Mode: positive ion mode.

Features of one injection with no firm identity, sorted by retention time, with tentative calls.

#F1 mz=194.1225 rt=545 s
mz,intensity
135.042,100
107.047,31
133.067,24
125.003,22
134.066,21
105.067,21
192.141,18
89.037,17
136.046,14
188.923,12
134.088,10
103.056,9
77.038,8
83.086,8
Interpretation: No confident match or formula.

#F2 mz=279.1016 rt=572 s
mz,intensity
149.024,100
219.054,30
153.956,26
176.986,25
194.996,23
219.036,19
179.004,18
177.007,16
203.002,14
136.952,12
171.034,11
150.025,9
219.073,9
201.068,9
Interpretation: Tentative formulas, best first: C13H16ClN4O+ (score 0.09, explains 53%).

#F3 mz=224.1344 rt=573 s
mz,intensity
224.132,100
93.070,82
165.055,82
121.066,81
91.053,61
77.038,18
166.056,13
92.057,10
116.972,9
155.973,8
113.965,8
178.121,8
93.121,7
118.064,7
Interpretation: Tentative formulas, best first: C9H22NO3S+ (score 0.11, explains 44%).

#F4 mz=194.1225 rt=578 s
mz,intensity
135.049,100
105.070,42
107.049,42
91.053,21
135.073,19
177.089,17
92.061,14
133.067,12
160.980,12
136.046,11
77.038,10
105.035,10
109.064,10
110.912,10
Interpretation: Mass differences fit C3H9N to 135.049.

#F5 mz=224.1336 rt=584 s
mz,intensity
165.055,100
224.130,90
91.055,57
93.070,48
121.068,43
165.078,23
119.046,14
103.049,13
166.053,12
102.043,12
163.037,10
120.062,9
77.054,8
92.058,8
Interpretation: Fragments with one fitting formula: 103.049 C3H7N2O2+.

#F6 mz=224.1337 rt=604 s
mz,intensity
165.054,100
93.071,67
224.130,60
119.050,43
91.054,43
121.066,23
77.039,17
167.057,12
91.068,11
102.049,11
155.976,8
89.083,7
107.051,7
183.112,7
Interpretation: Unknown.

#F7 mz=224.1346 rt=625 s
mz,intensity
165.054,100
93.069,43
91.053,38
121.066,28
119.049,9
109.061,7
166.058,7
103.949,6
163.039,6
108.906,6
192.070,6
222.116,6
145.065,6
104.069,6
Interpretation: Fragments with one fitting formula: 104.069 C4H10NO2+.

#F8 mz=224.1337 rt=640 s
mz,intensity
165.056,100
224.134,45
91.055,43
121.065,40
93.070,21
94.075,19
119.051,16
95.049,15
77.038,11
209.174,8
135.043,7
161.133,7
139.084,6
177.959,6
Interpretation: Tentative formulas, best first: C9H22NO3S+ (score 0.54, explains 60%). The first would be C9H21NO3S as [M+H]+. Assuming C9H22NO3S+: peaks explained: 165.056 C6H13O3S+, 121.065 C8H9O+, 95.049 C6H7O+, 93.070 C7H9+, 91.055 C7H7+, 77.038 C6H5+.

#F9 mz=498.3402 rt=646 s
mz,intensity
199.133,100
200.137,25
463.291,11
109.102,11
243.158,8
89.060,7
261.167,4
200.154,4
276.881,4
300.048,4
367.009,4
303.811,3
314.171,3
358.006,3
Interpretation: Fragments with one fitting formula: 109.102 C8H13+, 89.060 C4H9O2+.

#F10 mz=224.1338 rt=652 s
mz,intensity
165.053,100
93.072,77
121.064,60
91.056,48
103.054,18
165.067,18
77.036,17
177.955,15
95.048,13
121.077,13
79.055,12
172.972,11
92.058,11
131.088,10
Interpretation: No annotation.

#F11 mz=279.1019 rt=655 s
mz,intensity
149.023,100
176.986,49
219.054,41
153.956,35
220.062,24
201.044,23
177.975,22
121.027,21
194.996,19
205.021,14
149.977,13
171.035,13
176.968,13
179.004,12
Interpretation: Unassigned.

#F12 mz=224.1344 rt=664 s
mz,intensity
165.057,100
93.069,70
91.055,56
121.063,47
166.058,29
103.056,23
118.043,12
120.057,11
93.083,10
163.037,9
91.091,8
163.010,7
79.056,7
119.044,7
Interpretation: Tentative formulas, best first: C9H22NO3S+ (score 0.11, explains 64%).

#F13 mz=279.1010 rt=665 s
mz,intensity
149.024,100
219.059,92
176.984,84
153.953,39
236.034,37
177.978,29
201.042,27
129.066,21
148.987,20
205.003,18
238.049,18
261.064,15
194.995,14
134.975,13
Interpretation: Not annotated.

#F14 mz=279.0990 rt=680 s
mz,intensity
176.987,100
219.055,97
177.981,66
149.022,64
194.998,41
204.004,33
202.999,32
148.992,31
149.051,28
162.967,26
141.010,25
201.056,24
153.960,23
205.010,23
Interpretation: Not annotated.

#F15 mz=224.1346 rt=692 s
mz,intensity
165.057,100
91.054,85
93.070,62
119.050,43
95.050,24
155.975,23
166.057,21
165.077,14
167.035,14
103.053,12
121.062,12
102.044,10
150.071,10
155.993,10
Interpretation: Tentative formulas, best first: C9H22NO3S+ (score 0.10, explains 54%).

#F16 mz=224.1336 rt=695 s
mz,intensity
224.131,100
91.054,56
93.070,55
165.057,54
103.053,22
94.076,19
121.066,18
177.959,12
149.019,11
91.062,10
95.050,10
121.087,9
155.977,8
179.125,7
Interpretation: Mass differences fit C3H9N to 165.057. Tentative formulas, best first: C9H22NO3S+ (score 0.29, explains 68%).

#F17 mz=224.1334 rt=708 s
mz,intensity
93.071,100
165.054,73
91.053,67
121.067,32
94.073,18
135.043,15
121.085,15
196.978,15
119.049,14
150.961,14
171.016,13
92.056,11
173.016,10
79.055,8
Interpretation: No annotation.

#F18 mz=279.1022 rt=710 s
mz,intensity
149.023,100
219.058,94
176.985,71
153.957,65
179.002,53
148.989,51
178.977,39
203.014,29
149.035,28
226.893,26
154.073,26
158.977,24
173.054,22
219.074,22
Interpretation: Fragments with one fitting formula: 173.054 C6H9N2O4+. Tentative formulas, best first: C13H16ClN4O+ (score 0.26, explains 62%).

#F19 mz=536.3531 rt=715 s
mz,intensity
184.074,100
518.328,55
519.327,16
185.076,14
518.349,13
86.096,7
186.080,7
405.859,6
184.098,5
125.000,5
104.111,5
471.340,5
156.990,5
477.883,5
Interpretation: Mass differences fit NH3 to 519.327. Fragments with one fitting formula: 86.096 C5H12N+.

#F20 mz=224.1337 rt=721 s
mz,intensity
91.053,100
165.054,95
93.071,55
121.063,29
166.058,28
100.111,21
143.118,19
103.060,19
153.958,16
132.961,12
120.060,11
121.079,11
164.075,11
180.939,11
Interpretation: Fragments with one fitting formula: 100.111 C6H14N+.

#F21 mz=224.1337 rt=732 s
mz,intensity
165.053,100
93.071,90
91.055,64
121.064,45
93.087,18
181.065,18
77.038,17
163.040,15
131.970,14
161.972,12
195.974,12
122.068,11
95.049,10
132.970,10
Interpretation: Unknown.

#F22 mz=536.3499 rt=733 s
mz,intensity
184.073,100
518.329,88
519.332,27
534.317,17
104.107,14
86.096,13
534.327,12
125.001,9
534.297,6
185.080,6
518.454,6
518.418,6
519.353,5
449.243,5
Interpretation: Fragments with one fitting formula: 104.107 C5H14NO+, 86.096 C5H12N+.

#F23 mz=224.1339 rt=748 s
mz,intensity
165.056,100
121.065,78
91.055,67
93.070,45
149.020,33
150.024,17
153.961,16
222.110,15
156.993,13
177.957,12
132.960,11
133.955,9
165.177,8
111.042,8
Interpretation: Tentative formulas, best first: C9H22NO3S+ (score 0.30, explains 45%).

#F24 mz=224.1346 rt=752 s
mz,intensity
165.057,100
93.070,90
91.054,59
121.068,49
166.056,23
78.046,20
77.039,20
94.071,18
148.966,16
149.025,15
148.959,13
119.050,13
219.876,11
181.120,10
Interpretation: Tentative formulas, best first: C9H22NO3S+ (score 0.12, explains 51%).

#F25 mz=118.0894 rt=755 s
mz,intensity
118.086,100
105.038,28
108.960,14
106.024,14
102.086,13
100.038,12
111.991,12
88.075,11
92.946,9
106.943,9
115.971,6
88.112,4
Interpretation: No annotation.

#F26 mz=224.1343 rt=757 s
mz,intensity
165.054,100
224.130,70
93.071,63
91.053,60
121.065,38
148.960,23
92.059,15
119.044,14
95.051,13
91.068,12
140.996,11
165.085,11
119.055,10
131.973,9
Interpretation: Unknown.

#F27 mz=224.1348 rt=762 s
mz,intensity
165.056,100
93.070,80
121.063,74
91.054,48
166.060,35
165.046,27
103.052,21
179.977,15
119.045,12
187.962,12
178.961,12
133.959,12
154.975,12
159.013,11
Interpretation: Tentative formulas, best first: C9H22NO3S+ (score 0.13, explains 46%).

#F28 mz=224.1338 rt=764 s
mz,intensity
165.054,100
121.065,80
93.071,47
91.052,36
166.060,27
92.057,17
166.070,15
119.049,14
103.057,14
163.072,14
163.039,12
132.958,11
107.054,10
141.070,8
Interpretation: Unknown.

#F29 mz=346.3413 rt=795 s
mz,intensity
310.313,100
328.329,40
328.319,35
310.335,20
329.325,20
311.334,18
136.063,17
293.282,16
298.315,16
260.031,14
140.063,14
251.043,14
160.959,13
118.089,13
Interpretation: Mass differences fit H2O to 328.329.
